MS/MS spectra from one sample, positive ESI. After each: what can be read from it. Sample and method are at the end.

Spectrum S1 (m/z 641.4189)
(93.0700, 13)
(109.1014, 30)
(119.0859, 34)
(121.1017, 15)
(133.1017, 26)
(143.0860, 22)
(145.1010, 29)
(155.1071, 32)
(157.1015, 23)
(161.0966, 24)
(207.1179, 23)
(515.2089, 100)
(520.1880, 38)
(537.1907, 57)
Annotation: Ion formula probably C42H57O5+. This scan alone may not settle the call. RT 671 s.
Structure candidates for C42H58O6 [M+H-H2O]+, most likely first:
  0.18 Fucoxanthin, CC(=O)OC1CC(C)(C)C(=C=CC(C)=CC=CC(C)=CC=CC=C(C)C=CC=C(C)C(=O)CC23OC2(C)CC(O)CC3(C)C)C(C)(O)C1
  0.82 not listed
Peaks:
  207.1179 = C16H15+
  161.0966 = C11H13O+
  157.1015 = C12H13+
  155.1071 = C9H15O2+
  145.1010 = C11H13+
  143.0860 = C11H11+
  133.1017 = C10H13+
  121.1017 = C9H13+
  119.0859 = C9H11+
  109.1014 = C8H13+
  93.0700 = C7H9+

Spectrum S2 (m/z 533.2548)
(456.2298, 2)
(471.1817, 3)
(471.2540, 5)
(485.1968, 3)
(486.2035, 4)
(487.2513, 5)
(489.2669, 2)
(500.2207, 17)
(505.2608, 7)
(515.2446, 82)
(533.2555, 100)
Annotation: C33H33N4O3+; most likely C33H32N4O3 as [M+H]+. No structure assigned. Likely class: Tetrapyrroles and derivatives. RT 689 s.
Peaks:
  533.2555 = C33H33N4O3+ precursor
  515.2446 = C33H31N4O2+
  505.2608 = C32H33N4O2+
  500.2207 = C32H28N4O2+•
  487.2513 = C32H31N4O+
  485.1968 = C31H25N4O2+
  471.2540 = C32H31N4+

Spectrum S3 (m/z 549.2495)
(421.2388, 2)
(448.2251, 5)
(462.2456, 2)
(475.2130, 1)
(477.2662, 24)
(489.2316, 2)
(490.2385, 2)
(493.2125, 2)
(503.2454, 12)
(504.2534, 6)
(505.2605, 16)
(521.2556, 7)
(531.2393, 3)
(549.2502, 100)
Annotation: [M+H]+ of C33H32N4O4; a weak lead is C=Cc1c(C)c2cc3nc4c5c6nc(cc7[nH]c(cc1[nH]2)c(C)c7CC)C(C)=C6C(=O)OC5(O)C(=O)CCC4C3C or something close to it. Likely class: Tetrapyrroles and derivatives. RT 685 s.
Structure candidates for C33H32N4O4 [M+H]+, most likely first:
  0.35 C=Cc1c(C)c2cc3nc4c5c6nc(cc7[nH]c(cc1[nH]2)c(C)c7CC)C(C)=C6C(=O)OC5(O)C(=O)CCC4C3C
  0.04 C=CC1=C(C)c2cc3[nH]c(c4c5[nH]c(cc6nc(cc1n2)C(C)=C6CC)c(C)c5C(=O)OC4=O)C(CCC=O)C3C (in silico)
  0.61 not listed
Peaks:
  549.2502 = C33H33N4O4+ precursor
  531.2393 = C33H31N4O3+
  521.2556 = C32H33N4O3+
  505.2605 = C32H33N4O2+
  504.2534 = C32H32N4O2+•
  503.2454 = C32H31N4O2+
  493.2125 = C31H29N2O4+
  477.2662 = C31H33N4O+
  475.2130 = C30H27N4O2+

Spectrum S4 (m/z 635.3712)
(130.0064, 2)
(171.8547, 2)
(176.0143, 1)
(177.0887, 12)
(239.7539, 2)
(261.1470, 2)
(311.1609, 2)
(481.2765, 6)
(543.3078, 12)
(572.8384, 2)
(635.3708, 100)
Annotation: C40H52NaO5+; most likely C40H52O5 as [M+Na]+. No structure assigned. This ion alone may not settle the call. RT 670 s.
Peaks:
  635.3708 = C40H52NaO5+ precursor
  543.3078 = C33H44NaO5+
  311.1609 = C18H24NaO3+
  261.1470 = C14H22NaO3+
  177.0887 = C9H14NaO2+

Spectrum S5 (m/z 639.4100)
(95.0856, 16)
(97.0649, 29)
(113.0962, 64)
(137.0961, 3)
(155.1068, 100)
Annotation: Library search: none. Candidate ion formulas, none certain: C35H59O10+ (score 0.83, explains 100%). Top candidate: [M+H]+ of C35H58O10. Assuming C35H59O10+: main product ions: 155.1068 C9H15O2+, 113.0962 C7H13O+, 97.0649 C6H9O+, 95.0856 C7H11+. RT 713 s.

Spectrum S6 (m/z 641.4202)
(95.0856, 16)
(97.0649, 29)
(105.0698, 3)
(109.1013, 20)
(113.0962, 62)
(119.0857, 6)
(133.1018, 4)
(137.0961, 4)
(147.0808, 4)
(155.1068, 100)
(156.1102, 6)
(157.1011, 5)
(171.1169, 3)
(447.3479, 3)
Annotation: [M+H]+ of C42H56O5; best candidate, uncertain: Crassostreaxanthin A acetate, CC(=O)CC1CC(C)C(C)(CC(=O)C(C)=CC=CC(C)=CC=CC=C(C)C=CC=C(C)C#CC2=C(C)CC(OC(C)=O)CC2(C)C)O1. RT 704 s.
Structure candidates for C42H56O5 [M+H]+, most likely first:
  0.64 Crassostreaxanthin A acetate, CC(=O)CC1CC(C)C(C)(CC(=O)C(C)=CC=CC(C)=CC=CC=C(C)C=CC=C(C)C#CC2=C(C)CC(OC(C)=O)CC2(C)C)O1
  0.36 not listed
Peaks:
  157.1011 = C12H13+
  155.1068 = C9H15O2+
  147.0808 = C10H11O+
  137.0961 = C9H13O+
  119.0857 = C9H11+
  113.0962 = C7H13O+
  109.1013 = C8H13+
  97.0649 = C6H9O+
  95.0856 = C7H11+

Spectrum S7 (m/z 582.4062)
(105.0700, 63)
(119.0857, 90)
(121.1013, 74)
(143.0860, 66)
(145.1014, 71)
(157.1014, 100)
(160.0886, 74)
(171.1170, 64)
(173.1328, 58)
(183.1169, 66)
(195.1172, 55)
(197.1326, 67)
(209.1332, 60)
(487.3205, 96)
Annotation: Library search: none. Formula: undetermined. Small ions: 173.1328 C13H17+, 171.1170 C13H15+, 157.1014 C12H13+, 145.1014 C11H13+, 143.0860 C11H11+, 121.1013 C9H13+, 119.0857 C9H11+, 105.0700 C8H9+. RT 702 s.

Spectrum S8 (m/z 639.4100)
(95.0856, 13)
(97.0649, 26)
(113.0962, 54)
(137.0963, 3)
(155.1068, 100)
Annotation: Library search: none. Candidate ion formulas, none certain: C35H59O10+ (score 0.85, explains 100%). Top candidate: [M+H]+ of C35H58O10. Assuming C35H59O10+: assigned ions: 155.1068 C9H15O2+, 113.0962 C7H13O+, 97.0649 C6H9O+, 95.0856 C7H11+. RT 699 s.

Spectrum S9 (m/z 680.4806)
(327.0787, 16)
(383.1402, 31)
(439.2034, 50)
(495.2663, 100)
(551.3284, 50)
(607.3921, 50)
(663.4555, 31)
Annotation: Likely Tris(2,4-di-tert-butylphenyl)phosphate, CC(C)(C)c1ccc(OP(=O)(Oc2ccc(C(C)(C)C)cc2C(C)(C)C)Oc2ccc(C(C)(C)C)cc2C(C)(C)C)c(C(C)(C)C)c1 (C42H63O4P, [M+NH4]+). Likely class: Organic phosphoric acids and derivatives. RT 681 s.
Structure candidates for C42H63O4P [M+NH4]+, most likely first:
  0.84 Tris(2,4-di-tert-butylphenyl)phosphate, CC(C)(C)c1ccc(OP(=O)(Oc2ccc(C(C)(C)C)cc2C(C)(C)C)Oc2ccc(C(C)(C)C)cc2C(C)(C)C)c(C(C)(C)C)c1
  0.16 not listed
Peaks:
  663.4555 = C42H64O4P+
  607.3921 = C38H56O4P+
  551.3284 = C34H48O4P+
  495.2663 = C30H40O4P+
  439.2034 = C26H32O4P+
  383.1402 = C22H24O4P+
  327.0787 = C18H16O4P+

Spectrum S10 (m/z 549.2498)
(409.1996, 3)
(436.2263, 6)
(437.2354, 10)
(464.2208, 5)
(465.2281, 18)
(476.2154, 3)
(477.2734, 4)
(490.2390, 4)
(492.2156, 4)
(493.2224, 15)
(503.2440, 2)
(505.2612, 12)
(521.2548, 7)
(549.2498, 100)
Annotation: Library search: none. Candidate ion formulas, none certain: C33H33N4O4+ (score 0.54, explains 91%). Top candidate: [M+H]+ of C33H32N4O4. Assuming C33H33N4O4+: main product ions: 521.2548 C32H33N4O3+, 505.2612 C32H33N4O2+, 503.2440 C32H31N4O2+, 493.2224 C30H29N4O3+, 465.2281 C29H29N4O2+. Mass differences fit CO to 521.2548, CO2 to 505.2612, CH2O2 to 503.2440. RT 706 s.

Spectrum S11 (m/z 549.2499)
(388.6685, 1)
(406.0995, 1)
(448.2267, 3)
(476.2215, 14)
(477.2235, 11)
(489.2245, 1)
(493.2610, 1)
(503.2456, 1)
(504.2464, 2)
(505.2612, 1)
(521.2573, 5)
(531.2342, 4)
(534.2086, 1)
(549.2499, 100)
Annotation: C33H33N4O4+; most likely C33H32N4O4 as [M+H]+. No structure assigned. Likely class: Tetrapyrroles and derivatives. This scan alone may not settle the call. RT 675 s.
Structure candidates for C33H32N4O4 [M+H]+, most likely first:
  0.12 CCC1=C(C)C2=NC1=CC1=NC3=C4C5=NC(=CC6=NC(=C2)C(CC)=C6C)C(C)C5CCC(=O)C4(O)OC(=O)C3=C1C (in silico)
  0.88 not listed
Peaks:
  549.2499 = C33H33N4O4+ precursor
  521.2573 = C32H33N4O3+
  505.2612 = C32H33N4O2+
  503.2456 = C32H31N4O2+
  493.2610 = C31H33N4O2+
  476.2215 = C32H30NO3+
  448.2267 = C31H30NO2+

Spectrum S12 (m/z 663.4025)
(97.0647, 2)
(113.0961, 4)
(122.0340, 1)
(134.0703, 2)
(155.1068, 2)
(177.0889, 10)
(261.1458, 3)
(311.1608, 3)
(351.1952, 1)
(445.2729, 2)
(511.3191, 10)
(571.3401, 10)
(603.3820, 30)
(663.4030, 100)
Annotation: C42H56NaO5+; most likely C42H56O5 as [M+Na]+. No structure assigned. Likely class: Prenol lipids. RT 700 s.
Structure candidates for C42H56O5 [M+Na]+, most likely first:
  0.33 Crassostreaxanthin A acetate, CC(=O)CC1CC(C)C(C)(CC(=O)C(C)=CC=CC(C)=CC=CC=C(C)C=CC=C(C)C#CC2=C(C)CC(OC(C)=O)CC2(C)C)O1
  0.67 not listed
Peaks:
  663.4030 = C42H56NaO5+ precursor
  603.3820 = C40H52NaO3+
  311.1608 = C18H24NaO3+
  261.1458 = C14H22NaO3+
  177.0889 = C9H14NaO2+
  155.1068 = C9H15O2+
  113.0961 = C7H13O+
  97.0647 = C6H9O+

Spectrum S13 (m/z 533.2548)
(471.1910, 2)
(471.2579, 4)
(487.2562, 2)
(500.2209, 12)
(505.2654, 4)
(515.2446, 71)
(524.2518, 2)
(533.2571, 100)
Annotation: C33H33N4O3+; most likely C33H32N4O3 as [M+H]+. No structure assigned. Likely class: Tetrapyrroles and derivatives. RT 672 s.
Peaks:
  533.2571 = C33H33N4O3+ precursor
  515.2446 = C33H31N4O2+
  500.2209 = C32H28N4O2+•

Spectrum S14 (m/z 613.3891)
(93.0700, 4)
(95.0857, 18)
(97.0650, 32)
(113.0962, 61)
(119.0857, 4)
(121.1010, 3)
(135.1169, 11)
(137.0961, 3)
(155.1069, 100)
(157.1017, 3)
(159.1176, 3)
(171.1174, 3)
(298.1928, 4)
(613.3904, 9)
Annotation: Ion formula probably C40H53O5+. RT 670 s.
Peaks:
  613.3904 = C40H53O5+ precursor
  155.1069 = C9H15O2+
  135.1169 = C10H15+
  113.0962 = C7H13O+
  97.0650 = C6H9O+
  95.0857 = C7H11+

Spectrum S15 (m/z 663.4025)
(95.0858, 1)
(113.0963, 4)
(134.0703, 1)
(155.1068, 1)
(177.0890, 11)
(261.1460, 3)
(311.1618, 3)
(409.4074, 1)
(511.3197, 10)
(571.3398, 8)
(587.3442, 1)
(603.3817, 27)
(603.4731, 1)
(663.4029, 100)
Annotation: C42H56NaO5+; most likely C42H56O5 as [M+Na]+. No structure assigned. Likely class: Prenol lipids. RT 706 s.
Structure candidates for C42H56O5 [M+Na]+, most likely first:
  0.33 Crassostreaxanthin A acetate, CC(=O)CC1CC(C)C(C)(CC(=O)C(C)=CC=CC(C)=CC=CC=C(C)C=CC=C(C)C#CC2=C(C)CC(OC(C)=O)CC2(C)C)O1
  0.67 not listed
Peaks:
  663.4029 = C42H56NaO5+ precursor
  603.3817 = C40H52NaO3+
  571.3398 = C35H48NaO5+
  311.1618 = C18H24NaO3+
  261.1460 = C14H22NaO3+
  177.0890 = C9H14NaO2+
  155.1068 = C9H15O2+
  113.0963 = C7H13O+
  95.0858 = C7H11+

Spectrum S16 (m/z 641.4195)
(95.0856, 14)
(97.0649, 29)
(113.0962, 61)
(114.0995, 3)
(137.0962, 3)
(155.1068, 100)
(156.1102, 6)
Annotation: [M+H]+ of C42H56O5; best candidate, uncertain: Crassostreaxanthin A acetate, CC(=O)CC1CC(C)C(C)(CC(=O)C(C)=CC=CC(C)=CC=CC=C(C)C=CC=C(C)C#CC2=C(C)CC(OC(C)=O)CC2(C)C)O1. RT 699 s.
Structure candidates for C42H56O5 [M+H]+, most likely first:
  0.66 Crassostreaxanthin A acetate, CC(=O)CC1CC(C)C(C)(CC(=O)C(C)=CC=CC(C)=CC=CC=C(C)C=CC=C(C)C#CC2=C(C)CC(OC(C)=O)CC2(C)C)O1
  0.34 not listed
Peaks:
  155.1068 = C9H15O2+
  113.0962 = C7H13O+
  97.0649 = C6H9O+
  95.0856 = C7H11+

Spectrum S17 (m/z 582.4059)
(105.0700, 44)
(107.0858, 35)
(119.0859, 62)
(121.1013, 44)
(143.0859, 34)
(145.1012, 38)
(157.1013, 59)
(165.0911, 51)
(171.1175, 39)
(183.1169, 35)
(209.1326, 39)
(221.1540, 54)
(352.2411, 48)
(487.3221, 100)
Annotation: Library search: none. Formula: undetermined. Small ions: 171.1175 C13H15+, 157.1013 C12H13+, 145.1012 C11H13+, 143.0859 C11H11+, 121.1013 C9H13+, 119.0859 C9H11+, 107.0858 C8H11+, 105.0700 C8H9+. RT 707 s.

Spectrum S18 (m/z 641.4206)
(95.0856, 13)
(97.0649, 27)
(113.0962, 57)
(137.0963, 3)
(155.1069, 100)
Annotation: [M+H]+ of C42H56O5; best candidate, uncertain: Crassostreaxanthin A acetate, CC(=O)CC1CC(C)C(C)(CC(=O)C(C)=CC=CC(C)=CC=CC=C(C)C=CC=C(C)C#CC2=C(C)CC(OC(C)=O)CC2(C)C)O1. RT 710 s.
Structure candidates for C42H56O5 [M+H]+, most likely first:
  0.66 Crassostreaxanthin A acetate, CC(=O)CC1CC(C)C(C)(CC(=O)C(C)=CC=CC(C)=CC=CC=C(C)C=CC=C(C)C#CC2=C(C)CC(OC(C)=O)CC2(C)C)O1
  0.34 not listed
Peaks:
  155.1069 = C9H15O2+
  113.0962 = C7H13O+
  97.0649 = C6H9O+
  95.0856 = C7H11+

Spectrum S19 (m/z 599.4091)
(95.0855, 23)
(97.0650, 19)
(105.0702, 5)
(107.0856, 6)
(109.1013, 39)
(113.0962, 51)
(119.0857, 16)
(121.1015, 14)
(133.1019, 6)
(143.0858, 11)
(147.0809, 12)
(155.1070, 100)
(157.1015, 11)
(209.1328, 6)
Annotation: Ion formula probably C40H55O4+. RT 679 s.
Peaks:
  209.1328 = C16H17+
  157.1015 = C12H13+
  155.1070 = C9H15O2+
  147.0809 = C10H11O+
  143.0858 = C11H11+
  133.1019 = C10H13+
  121.1015 = C9H13+
  119.0857 = C9H11+
  113.0962 = C7H13O+
  109.1013 = C8H13+
  107.0856 = C8H11+
  105.0702 = C8H9+
  97.0650 = C6H9O+
  95.0855 = C7H11+

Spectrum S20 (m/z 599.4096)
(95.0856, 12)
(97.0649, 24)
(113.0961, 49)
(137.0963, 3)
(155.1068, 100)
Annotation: Ion formula probably C40H55O4+. RT 673 s.
Peaks:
  155.1068 = C9H15O2+
  113.0961 = C7H13O+
  97.0649 = C6H9O+
  95.0856 = C7H11+

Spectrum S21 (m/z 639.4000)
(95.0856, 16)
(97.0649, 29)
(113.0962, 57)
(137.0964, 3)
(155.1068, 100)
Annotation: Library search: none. Candidate ion formulas, none certain: C37H55N2O7+ (score 0.29, explains 97%). Small ions: 155.1068 C9H15O2+, 113.0962 C7H13O+, 97.0649 C6H9O+, 95.0856 C7H11+. RT 706 s.

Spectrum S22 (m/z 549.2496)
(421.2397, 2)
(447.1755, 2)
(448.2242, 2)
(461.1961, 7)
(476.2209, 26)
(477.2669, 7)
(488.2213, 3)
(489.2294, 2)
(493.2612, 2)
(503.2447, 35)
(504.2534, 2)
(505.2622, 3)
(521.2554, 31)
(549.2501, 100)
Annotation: C33H33N4O4+; most likely C33H32N4O4 as [M+H]+. No structure assigned. Likely class: Tetrapyrroles and derivatives. This scan alone may not settle the call. RT 692 s.
Structure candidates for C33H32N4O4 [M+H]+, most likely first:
  0.12 CCC1=C(C)C2=NC1=CC1=NC3=C4C5=NC(=CC6=NC(=C2)C(CC)=C6C)C(C)C5CCC(=O)C4(O)OC(=O)C3=C1C (in silico)
  0.88 not listed
Peaks:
  549.2501 = C33H33N4O4+ precursor
  521.2554 = C32H33N4O3+
  505.2622 = C32H33N4O2+
  503.2447 = C32H31N4O2+
  493.2612 = C31H33N4O2+
  489.2294 = C31H29N4O2+
  477.2669 = C31H33N4O+
  461.1961 = C29H25N4O2+
  421.2397 = C28H29N4+

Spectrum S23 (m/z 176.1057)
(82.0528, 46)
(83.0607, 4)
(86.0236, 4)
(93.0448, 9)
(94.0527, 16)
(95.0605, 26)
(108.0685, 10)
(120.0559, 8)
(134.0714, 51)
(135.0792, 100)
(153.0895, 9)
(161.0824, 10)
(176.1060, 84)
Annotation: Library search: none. Formula: undetermined. Small ions: 161.0824 C8H9N4+, 134.0714 C7H8N3+, 120.0559 C6H6N3+. RT 714 s.

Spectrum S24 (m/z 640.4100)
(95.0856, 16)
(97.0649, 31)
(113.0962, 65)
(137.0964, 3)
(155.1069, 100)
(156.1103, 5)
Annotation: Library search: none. Formula: undetermined. Small ions: 155.1069 C9H15O2+, 113.0962 C7H13O+, 97.0649 C6H9O+, 95.0856 C7H11+. RT 713 s.

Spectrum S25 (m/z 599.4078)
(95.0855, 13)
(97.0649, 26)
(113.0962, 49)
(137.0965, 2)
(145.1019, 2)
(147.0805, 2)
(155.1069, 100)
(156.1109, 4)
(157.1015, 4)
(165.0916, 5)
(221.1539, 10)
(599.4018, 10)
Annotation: Ion formula probably C40H55O4+. RT 686 s.
Peaks:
  221.1539 = C14H21O2+
  165.0916 = C10H13O2+
  157.1015 = C12H13+
  155.1069 = C9H15O2+
  113.0962 = C7H13O+
  97.0649 = C6H9O+
  95.0855 = C7H11+

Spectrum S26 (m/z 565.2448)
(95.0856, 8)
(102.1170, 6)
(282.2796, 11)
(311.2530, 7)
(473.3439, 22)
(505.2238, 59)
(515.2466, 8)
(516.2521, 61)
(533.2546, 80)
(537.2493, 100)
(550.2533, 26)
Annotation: C33H33N4O5+; most likely C33H32N4O5 as [M+H]+. No structure assigned. RT 684 s.

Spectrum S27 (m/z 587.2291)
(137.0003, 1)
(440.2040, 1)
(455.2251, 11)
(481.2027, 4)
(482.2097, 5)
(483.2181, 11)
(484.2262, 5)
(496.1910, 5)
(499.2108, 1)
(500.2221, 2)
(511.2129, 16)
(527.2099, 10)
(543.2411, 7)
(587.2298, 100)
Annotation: C35H31N4O5+; most likely C35H30N4O5 as [M+H]+. No structure assigned. Likely class: Tetrapyrroles and derivatives. RT 690 s.
Structure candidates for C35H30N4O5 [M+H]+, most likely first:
  0.30 C=CC1=C(C)c2cc3[nH]c(c(C=CC(=O)O)c3C)c3c4nc(cc5[nH]c(cc1n2)c(C)c5C=C)C(C)=C4C(=O)C3C(=O)OC
  0.70 not listed
Peaks:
  587.2298 = C35H31N4O5+ precursor
  543.2411 = C34H31N4O3+
  511.2129 = C33H27N4O2+
  500.2221 = C34H30NO3+
  496.1910 = C34H26NO3+

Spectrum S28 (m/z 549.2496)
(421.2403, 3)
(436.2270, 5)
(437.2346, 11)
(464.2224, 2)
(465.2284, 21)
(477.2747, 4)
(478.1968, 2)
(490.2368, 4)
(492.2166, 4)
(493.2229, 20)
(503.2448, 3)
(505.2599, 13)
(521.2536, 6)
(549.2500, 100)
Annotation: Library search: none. Candidate ion formulas, none certain: C33H33N4O4+ (score 0.31, explains 88%). Mass differences fit CO to 521.2536, CO2 to 505.2599, CH2O2 to 503.2448. RT 701 s.

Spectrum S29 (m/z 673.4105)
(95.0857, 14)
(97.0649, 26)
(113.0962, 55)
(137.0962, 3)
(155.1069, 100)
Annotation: Ion formula probably C42H57O7+. This ion alone may not settle the call. RT 664 s.
Peaks:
  155.1069 = C9H15O2+
  113.0962 = C7H13O+
  97.0649 = C6H9O+
  95.0857 = C7H11+

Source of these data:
Source given for the study: environmental samples
Mass spectrometer: Q Exactive
Run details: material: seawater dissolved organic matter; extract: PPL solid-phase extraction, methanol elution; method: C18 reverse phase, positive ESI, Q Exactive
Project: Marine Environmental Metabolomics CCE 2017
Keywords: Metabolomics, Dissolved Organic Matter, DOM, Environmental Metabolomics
